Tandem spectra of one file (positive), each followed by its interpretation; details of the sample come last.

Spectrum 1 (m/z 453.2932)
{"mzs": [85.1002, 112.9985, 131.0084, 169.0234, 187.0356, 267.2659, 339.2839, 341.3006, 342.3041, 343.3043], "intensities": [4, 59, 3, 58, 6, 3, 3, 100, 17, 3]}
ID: [M+H]+ of C22H45O7P; a weak lead is CCCCCCCCCCCCCCCCCC(=O)OCC(O)COP(=O)(O)OC or something close to it. This scan alone may not settle the call. Elutes at 7.3 min.
Candidates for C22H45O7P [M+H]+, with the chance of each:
  CCCCCCCCCCCCCCCCCC(=O)OCC(O)COP(=O)(O)OC, p=0.56
  none of these, p=0.44
Peak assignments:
  341.3006 C21H41O3+
  187.0356 C4H12O6P+
  112.9985 CH6O4P+

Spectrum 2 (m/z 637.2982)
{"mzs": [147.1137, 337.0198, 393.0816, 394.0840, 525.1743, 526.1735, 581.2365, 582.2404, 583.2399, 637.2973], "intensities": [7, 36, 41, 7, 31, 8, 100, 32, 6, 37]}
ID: Ion formula probably C33H51O8P2+. Elutes at 7.9 min.
Candidates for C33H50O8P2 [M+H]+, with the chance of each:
  CC(C)(C)c1ccc(OP2(=O)OCC3(CO2)COP(=O)(Oc2ccc(C(C)(C)C)cc2C(C)(C)C)OC3)c(C(C)(C)C)c1, p=0.47
  none of these, p=0.53
Peak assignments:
  637.2973 C33H51O8P2+ precursor
  581.2365 C29H43O8P2+
  525.1743 C25H35O8P2+
  393.0816 C15H23O8P2+

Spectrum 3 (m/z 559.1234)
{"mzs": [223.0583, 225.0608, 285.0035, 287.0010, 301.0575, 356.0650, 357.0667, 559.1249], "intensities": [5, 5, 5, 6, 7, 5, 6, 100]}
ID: Reads as siloxane background ion. This scan alone may not settle the call. Elutes at 8.3 min.

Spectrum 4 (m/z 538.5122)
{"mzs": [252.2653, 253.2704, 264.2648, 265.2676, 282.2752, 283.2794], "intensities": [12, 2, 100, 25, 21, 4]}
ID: The ion is C34H68NO3+. This scan alone may not settle the call. Much of the strong signal is not assigned to this ion. Elutes at 9.5 min.

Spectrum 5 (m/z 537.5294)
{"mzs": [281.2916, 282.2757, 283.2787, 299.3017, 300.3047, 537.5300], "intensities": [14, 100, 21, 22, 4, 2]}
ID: [M+H]+ of C34H68N2O2; a weak lead is N-[2-(hexadecanoylamino)ethyl]hexadecanamide, CCCCCCCCCCCCCCCC(=O)NCCNC(=O)CCCCCCCCCCCCCCC or something close to it. Class: Fatty Acyls. Elutes at 9.7 min.
Candidates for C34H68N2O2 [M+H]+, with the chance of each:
  N-[2-(hexadecanoylamino)ethyl]hexadecanamide, CCCCCCCCCCCCCCCC(=O)NCCNC(=O)CCCCCCCCCCCCCCC, p=0.68
  none of these, p=0.32
Peak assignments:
  537.5300 C34H69N2O2+ precursor
  299.3017 C18H39N2O+
  282.2757 C18H36NO+
  281.2916 C18H37N2+

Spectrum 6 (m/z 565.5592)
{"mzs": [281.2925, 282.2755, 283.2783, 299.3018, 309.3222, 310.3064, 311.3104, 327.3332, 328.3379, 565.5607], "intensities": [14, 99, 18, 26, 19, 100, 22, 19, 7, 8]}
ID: [M+H]+ of C36H72N2O2; probably N-[2-(hexadecanoylamino)ethyl]octadecanamide, CCCCCCCCCCCCCCCCCC(=O)NCCNC(=O)CCCCCCCCCCCCCCC or a near isomer. Elutes at 10.1 min.
Candidates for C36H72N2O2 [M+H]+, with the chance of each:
  N-[2-(hexadecanoylamino)ethyl]octadecanamide, CCCCCCCCCCCCCCCCCC(=O)NCCNC(=O)CCCCCCCCCCCCCCC, p=0.73
  none of these, p=0.27
Peak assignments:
  565.5607 C36H73N2O2+ precursor
  327.3332 C20H43N2O+
  310.3064 C20H40NO+
  309.3222 C20H41N2+
  299.3018 C18H39N2O+
  282.2755 C18H36NO+
  281.2925 C18H37N2+

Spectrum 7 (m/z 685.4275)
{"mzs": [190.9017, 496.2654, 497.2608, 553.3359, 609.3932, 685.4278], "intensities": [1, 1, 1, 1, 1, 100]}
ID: [M+Na]+ of C42H63O4P, probably Tris(2,4-di-tert-butylphenyl)phosphate, CC(C)(C)c1ccc(OP(=O)(Oc2ccc(C(C)(C)C)cc2C(C)(C)C)Oc2ccc(C(C)(C)C)cc2C(C)(C)C)c(C(C)(C)C)c1. This ion alone may not settle the call. Elutes at 10.4 min.
Peak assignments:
  685.4278 C42H63NaO4P+ precursor
  553.3359 C32H51NaO4P+

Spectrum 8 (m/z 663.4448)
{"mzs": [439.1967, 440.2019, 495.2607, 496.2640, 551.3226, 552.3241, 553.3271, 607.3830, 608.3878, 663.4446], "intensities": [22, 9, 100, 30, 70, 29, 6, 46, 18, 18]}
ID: [M+H]+ of C42H63O4P, probably Tris(2,4-di-tert-butylphenyl)phosphate, CC(C)(C)c1ccc(OP(=O)(Oc2ccc(C(C)(C)C)cc2C(C)(C)C)Oc2ccc(C(C)(C)C)cc2C(C)(C)C)c(C(C)(C)C)c1. Elutes at 10.4 min.
Candidates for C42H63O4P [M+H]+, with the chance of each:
  Tris(2,4-di-tert-butylphenyl)phosphate, CC(C)(C)c1ccc(OP(=O)(Oc2ccc(C(C)(C)C)cc2C(C)(C)C)Oc2ccc(C(C)(C)C)cc2C(C)(C)C)c(C(C)(C)C)c1, p=0.84
  none of these, p=0.16
Peak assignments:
  663.4446 C42H64O4P+ precursor
  607.3830 C38H56O4P+
  551.3226 C34H48O4P+
  495.2607 C30H40O4P+

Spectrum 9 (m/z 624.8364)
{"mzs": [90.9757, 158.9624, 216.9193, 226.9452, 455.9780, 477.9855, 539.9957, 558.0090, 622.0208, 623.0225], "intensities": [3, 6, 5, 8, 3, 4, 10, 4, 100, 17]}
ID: Reads as inorganic or metal-containing ion. Elutes at 11.6 min.

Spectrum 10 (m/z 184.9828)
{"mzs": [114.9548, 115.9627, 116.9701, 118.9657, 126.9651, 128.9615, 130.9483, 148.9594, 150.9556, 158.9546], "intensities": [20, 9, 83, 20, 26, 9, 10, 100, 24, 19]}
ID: Reads as inorganic or metal-containing ion. Elutes at 12.2 min.

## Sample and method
Source: Homo sapiens
Acquired on: impact
Material: intestinal biopsy
Clinical group: inflammatory bowel disease
Tags: IBD, Biopsy, GNPS, metabolomics
